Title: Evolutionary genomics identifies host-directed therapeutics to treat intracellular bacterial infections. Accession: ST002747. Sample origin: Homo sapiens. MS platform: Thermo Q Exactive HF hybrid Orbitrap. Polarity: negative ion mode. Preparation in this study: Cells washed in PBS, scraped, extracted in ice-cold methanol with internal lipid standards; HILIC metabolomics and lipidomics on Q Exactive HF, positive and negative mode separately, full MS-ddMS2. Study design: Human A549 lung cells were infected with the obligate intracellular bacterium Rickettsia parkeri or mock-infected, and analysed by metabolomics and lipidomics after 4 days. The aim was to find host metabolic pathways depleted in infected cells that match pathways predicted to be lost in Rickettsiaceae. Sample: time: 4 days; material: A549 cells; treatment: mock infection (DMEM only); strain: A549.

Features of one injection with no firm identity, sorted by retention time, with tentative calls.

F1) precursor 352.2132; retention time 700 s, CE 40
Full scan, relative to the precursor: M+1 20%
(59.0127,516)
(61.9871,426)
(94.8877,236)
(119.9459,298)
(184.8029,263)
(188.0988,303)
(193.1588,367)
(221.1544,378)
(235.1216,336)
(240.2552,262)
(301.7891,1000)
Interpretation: Best ion formula, uncertain: C19H30NO5-. A better scan would help confirm this. Some main peaks are unassigned, so the spectrum may be mixed.

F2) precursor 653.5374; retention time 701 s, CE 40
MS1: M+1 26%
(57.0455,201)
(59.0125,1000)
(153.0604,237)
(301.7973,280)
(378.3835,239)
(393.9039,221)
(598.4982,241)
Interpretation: Best ion formula, uncertain: C39H73O7-. A better scan would help confirm this.

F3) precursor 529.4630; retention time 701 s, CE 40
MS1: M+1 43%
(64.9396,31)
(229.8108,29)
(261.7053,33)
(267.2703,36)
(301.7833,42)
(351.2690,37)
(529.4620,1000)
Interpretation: Best ion formula, uncertain: C35H61O3-. A better scan would help confirm this.

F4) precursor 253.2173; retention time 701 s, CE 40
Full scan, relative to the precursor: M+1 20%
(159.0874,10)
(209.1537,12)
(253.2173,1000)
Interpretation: Best ion formula, uncertain: C16H29O2-. A better scan would help confirm this. Confidence 0.80.
Peak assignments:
m/z 253.2173 C16H29O2- precursor
m/z 209.1537 C13H21O2- (C3H8 lost)

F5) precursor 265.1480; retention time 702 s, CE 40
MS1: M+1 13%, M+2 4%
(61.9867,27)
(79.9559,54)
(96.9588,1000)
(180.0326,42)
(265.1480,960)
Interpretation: Composition C12H25O4S-; not identified further. A better scan would help confirm this.

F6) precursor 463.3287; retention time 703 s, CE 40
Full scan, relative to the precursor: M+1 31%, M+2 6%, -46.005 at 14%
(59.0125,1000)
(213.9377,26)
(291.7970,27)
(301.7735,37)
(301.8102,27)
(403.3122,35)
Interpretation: Best ion formula, uncertain: C24H47O8-. A better scan would help confirm this.

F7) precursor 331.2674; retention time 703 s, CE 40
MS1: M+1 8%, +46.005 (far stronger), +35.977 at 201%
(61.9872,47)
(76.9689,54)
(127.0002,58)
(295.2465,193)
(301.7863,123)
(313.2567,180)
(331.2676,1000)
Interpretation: Best ion formula, uncertain: C19H39O2S-. A better scan would help confirm this. Confidence 0.71.
Peak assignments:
m/z 331.2676 C19H39O2S- precursor
m/z 313.2567 C19H37OS- (H2O lost)
m/z 295.2465 C19H35S- (2 H2O lost)

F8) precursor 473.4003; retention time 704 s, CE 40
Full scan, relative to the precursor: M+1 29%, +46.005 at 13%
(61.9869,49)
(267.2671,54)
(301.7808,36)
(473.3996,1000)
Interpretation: Best ion formula, uncertain: C31H53O3-. A better scan would help confirm this.
